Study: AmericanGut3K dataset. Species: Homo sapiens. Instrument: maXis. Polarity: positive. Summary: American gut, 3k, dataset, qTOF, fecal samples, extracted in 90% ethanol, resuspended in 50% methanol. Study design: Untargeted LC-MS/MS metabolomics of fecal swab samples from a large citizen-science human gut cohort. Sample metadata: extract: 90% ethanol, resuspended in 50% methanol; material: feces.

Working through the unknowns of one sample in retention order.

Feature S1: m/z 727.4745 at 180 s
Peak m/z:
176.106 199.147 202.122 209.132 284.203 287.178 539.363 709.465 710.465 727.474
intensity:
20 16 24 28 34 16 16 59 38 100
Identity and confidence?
Mass differences fit H2O to 709.465. No confident formula. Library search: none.

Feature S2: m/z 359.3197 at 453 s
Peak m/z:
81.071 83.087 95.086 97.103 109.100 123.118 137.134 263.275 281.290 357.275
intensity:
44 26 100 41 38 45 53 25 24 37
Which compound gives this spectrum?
No confident formula. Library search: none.

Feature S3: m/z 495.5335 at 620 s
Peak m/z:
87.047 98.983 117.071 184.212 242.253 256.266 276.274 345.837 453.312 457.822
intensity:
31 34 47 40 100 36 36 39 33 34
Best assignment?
Fragments with one fitting formula: 117.071 C9H9+. No confident formula. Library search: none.
